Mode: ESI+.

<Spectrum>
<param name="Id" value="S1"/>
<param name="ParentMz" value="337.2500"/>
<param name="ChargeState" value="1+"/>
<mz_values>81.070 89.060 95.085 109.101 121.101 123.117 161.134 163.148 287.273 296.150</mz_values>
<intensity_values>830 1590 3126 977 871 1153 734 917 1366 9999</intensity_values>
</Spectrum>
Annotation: No annotation. RT 2.7 min.

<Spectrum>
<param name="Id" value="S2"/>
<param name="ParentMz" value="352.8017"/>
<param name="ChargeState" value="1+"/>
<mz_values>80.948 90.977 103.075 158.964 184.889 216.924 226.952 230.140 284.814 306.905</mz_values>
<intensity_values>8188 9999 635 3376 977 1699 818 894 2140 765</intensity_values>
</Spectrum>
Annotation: Reads as inorganic or metal-containing ion. Confidence 0.80. RT 2.8 min.

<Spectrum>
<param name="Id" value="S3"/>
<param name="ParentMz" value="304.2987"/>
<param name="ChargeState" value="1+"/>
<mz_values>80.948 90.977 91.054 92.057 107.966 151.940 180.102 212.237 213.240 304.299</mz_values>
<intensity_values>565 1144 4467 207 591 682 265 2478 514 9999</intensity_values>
<ann>"" "" "C7H7+" "" "" "" "" "C14H30N+ (loss of C7H8)" "" "C21H38N+ precursor"</ann>
</Spectrum>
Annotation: Likely Benzododecinium, CCCCCCCCCCCC[N+](C)(C)Cc1ccccc1 or a close isomer (C21H38N, [M]+). Class: Benzene and substituted derivatives. This scan alone may not settle the call. Confidence 0.89. RT 2.9 min.
Candidates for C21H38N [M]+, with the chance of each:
Benzododecinium, CCCCCCCCCCCC[N+](C)(C)Cc1ccccc1, p=0.89
something else, p=0.11

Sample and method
Mass spectrometer: Q Exactive
Run type: blank
Title: ONR MouseStudy
Keywords: Sleep Disruption
MassIVE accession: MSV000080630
